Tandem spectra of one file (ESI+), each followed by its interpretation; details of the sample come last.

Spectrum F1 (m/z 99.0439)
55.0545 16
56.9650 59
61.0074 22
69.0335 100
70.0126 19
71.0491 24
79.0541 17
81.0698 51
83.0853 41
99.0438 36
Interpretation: Best ion formula, uncertain: C5H7O2+. Possibly formed in the source. Observed at 87 s.

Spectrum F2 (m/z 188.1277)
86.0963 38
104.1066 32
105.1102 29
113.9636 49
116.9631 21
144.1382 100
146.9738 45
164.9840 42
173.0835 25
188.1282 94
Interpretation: Likely formula C9H17NO3 ([M+H]+, ion C9H18NO3+). Observed at 89 s.

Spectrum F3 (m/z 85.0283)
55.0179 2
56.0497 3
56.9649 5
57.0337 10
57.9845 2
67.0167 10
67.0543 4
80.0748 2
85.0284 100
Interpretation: Ion formula C4H5O2+; adduct and structure open. A better scan would help confirm this. Observed at 90 s.

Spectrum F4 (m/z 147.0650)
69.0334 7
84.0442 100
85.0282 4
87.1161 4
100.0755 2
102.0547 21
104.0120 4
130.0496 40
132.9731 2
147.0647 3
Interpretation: Likely formula C6H10O4 ([M+H]+, ion C6H11O4+). Some main peaks are unassigned, so the spectrum may be mixed. Observed at 91 s.

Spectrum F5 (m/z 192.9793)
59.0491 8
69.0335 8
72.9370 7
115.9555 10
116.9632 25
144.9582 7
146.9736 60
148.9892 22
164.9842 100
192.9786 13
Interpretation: Reads as inorganic or metal-containing ion. Observed at 91 s.

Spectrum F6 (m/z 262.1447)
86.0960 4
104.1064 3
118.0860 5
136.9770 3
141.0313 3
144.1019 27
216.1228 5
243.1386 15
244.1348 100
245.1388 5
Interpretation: Neutral losses: H2O to 244.1348. Low-mass fragments fit 144.1019 C7H14NO2+. Observed at 93 s.

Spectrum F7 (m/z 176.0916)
84.0442 77 C4H6NO+ (C3H8O3 lost)
96.9608 19
117.9346 10
128.9505 24
130.0497 45 C5H8NO3+ (C2H6O lost)
130.0860 37 C6H12NO2+ (CH2O2 lost)
131.0014 9
135.9451 7
149.0230 100
176.0913 8 C7H14NO4+ precursor
Interpretation: Ion formula C7H14NO4+; adduct and structure open. Class: Carboxylic acids and derivatives. Observed at 93 s.

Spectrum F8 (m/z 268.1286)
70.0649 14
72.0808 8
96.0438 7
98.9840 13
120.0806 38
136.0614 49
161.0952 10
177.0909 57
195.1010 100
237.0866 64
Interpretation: Neutral losses: CH5N to 237.0866. Formula candidates: C12H18N3O4+ (72% of fragment height). Top candidate: [M+H]+ of C12H17N3O4. If C12H18N3O4+: fragments: 237.0866 C11H13N2O4+, 195.1010 C11H15O3+, 177.0909 C11H13O2+, 161.0952 C11H13O+, 120.0806 C8H10N+, 96.0438 C5H6NO+, 72.0808 C4H10N+, 70.0649 C4H8N+. Observed at 99 s.

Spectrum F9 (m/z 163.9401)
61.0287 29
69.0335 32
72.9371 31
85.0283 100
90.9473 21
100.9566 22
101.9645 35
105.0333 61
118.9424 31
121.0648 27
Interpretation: Reads as inorganic or metal-containing ion. Observed at 102 s.

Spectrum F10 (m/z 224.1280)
60.0810 79 C3H10N+ (C9H8O3 lost)
81.0334 8 C5H5O+ (C7H13NO2 lost)
119.0491 20 C8H7O+ (C4H11NO2 lost)
123.0440 36 C7H7O2+ (C5H11NO lost)
129.1386 11
147.0440 34 C9H7O2+ (C3H11NO lost)
149.0232 100
150.0266 18
165.0546 73 C9H9O3+ (C3H9N lost)
224.1281 49 C12H18NO3+ precursor
Interpretation: Best ion formula, uncertain: C12H18NO3+. Observed at 103 s.

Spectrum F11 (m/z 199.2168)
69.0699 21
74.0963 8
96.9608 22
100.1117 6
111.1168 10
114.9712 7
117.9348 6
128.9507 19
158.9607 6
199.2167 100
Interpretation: Likely formula C12H26N2 ([M+H]+, ion C12H27N2+). Observed at 103 s.

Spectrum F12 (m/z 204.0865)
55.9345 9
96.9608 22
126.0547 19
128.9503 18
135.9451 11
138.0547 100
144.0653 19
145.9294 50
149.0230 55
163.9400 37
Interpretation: Ion formula C8H14NO5+; adduct and structure open. Some main peaks are unassigned, so the spectrum may be mixed. Observed at 105 s.

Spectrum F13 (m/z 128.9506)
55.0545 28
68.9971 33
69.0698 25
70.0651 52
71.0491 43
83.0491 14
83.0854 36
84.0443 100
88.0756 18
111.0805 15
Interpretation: Unassigned. Observed at 111 s.

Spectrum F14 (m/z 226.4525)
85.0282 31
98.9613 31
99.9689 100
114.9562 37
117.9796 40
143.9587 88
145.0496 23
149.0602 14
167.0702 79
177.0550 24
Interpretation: Unassigned. Observed at 115 s.

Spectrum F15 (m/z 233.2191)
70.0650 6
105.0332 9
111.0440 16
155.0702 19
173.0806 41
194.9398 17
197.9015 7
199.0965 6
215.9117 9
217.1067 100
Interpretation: Unknown. Observed at 116 s.

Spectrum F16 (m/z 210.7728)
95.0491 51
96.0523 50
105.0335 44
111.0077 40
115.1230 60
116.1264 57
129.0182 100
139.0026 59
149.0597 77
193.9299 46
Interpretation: Not annotated. Observed at 116 s.

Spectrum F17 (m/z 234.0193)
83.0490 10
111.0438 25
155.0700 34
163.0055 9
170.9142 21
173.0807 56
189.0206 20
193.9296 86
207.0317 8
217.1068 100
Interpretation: Low-mass fragments fit 83.0490 C5H7O+. Observed at 119 s.

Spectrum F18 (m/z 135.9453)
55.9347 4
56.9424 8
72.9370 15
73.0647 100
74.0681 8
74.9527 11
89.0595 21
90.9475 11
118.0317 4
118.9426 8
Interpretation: Unknown. Observed at 123 s.

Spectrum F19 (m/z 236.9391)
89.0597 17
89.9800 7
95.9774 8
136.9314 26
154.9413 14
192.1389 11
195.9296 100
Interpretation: Reads as inorganic or metal-containing ion. Observed at 124 s.

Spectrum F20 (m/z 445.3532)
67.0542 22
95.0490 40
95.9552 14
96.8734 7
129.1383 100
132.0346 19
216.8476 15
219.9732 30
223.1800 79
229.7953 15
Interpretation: Possibly a dimer of the ion at 223.1800. Low-mass fragments fit 129.1383 C7H17N2+, 95.0490 C6H7O+, 67.0542 C5H7+. Formula candidates: C26H45N4O2+ (42% of fragment height). Observed at 125 s.

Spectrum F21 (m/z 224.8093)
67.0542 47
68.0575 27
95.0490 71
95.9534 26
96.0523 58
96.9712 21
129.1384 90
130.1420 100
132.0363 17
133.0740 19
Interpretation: Unassigned. Observed at 126 s.

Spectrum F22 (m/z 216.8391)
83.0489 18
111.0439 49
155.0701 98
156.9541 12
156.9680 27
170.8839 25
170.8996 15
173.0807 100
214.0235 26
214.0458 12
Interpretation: Unassigned. Observed at 127 s.

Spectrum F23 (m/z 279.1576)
57.0701 8 C4H9+
135.8404 3
138.9556 2
138.9681 2
143.8650 11
149.0231 100 C8H5O3+ (C8H18O lost)
150.0264 4
150.8136 8
160.2050 3
162.1948 3
Interpretation: Likely formula C16H22O4 ([M+H]+, ion C16H23O4+). Class: Benzene and substituted derivatives. A better scan would help confirm this. Observed at 128 s.
Candidates for C16H22O4 [M+H]+, with the chance of each: Dibutyl phthalate, CCCCOC(=O)c1ccccc1C(=O)OCCCC, p=30% | Diisobutyl phthalate, CC(C)COC(=O)c1ccccc1C(=O)OCC(C)C, p=5% | MEHP, CCCCC(CC)COC(=O)c1ccccc1C(=O)O, p=3% | not listed, p=62%

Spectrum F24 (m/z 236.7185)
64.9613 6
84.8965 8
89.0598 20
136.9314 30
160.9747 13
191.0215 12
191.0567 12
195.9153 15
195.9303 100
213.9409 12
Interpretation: Reads as inorganic or metal-containing ion. Observed at 128 s.

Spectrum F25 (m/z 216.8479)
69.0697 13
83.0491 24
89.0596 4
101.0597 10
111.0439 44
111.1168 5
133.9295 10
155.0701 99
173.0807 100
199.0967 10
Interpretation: No annotation. Observed at 128 s.

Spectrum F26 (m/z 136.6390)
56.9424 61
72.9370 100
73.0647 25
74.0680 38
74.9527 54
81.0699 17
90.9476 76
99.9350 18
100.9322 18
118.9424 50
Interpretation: Unassigned. Observed at 129 s.

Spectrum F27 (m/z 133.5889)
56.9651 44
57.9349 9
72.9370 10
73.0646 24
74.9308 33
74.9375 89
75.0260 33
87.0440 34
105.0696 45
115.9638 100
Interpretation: Unassigned. Observed at 129 s.

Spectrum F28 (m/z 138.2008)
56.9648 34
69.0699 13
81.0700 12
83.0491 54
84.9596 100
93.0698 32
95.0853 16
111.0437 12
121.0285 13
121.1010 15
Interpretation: Not annotated. Observed at 131 s.

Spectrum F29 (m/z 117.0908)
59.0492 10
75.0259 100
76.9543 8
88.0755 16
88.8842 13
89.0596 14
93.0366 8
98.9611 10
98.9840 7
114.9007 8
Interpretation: Likely formula C6H12O2 ([M+H]+, ion C6H13O2+). Some main peaks are unassigned, so the spectrum may be mixed. Observed at 131 s.

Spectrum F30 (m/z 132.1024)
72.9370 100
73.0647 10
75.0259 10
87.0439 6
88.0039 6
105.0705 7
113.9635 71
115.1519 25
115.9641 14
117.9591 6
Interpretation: Best ion formula, uncertain: C6H14NO2+. A better scan would help confirm this. Some main peaks are unassigned, so the spectrum may be mixed. Observed at 131 s.

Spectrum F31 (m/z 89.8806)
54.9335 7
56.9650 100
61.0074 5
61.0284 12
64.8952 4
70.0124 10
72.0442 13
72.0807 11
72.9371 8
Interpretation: No confident match or formula. Observed at 132 s.

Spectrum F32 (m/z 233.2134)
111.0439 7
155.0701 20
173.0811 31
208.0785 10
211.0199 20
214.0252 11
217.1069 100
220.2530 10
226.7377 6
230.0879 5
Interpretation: No annotation. Observed at 132 s.

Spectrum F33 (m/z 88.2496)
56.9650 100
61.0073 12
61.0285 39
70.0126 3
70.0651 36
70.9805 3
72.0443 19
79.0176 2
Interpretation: No annotation. Observed at 133 s.

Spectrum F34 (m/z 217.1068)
69.0698 9 C5H9+ (C5H8O5 lost)
83.0490 23 C5H7O+ (C5H10O4 lost)
101.0597 10 C5H9O2+ (C5H8O3 lost)
111.0438 49 C6H7O2+ (C4H10O3 lost)
135.9262 7
155.0699 100 C8H11O3+ (C2H6O2 lost)
156.0732 6
173.0805 82 C8H13O4+ (C2H4O lost)
199.0958 7 C10H15O4+ (H2O lost)
217.1062 64 C10H17O5+ precursor
Interpretation: Tentatively Lactone G (AA-DEG), O=C1CCCCC(=O)OCCOCCO1 (C10H16O5, [M+H]+). Observed at 139 s.
Candidates for C10H16O5 [M+H]+, with the chance of each: Lactone G (AA-DEG), O=C1CCCCC(=O)OCCOCCO1, p=61% | not listed, p=39%

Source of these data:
The study covers: Aspergillaceae sp., Meruliaceae sp.
Instrument: Q Exactive Plus
Study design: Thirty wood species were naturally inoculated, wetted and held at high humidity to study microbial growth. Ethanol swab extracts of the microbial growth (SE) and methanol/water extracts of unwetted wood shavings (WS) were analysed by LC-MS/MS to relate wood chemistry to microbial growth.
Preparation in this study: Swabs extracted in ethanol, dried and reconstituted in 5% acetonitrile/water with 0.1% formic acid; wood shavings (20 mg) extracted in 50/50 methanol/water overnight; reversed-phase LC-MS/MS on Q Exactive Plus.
This injection: method: reverse phase LC-MS/MS, Q Exactive Plus; extract: ethanol swab extract; material: surface swab of wetted wood coupon (microbial growth)
Dataset: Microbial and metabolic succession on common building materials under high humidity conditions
Tags: metabolomics, built environment, wood
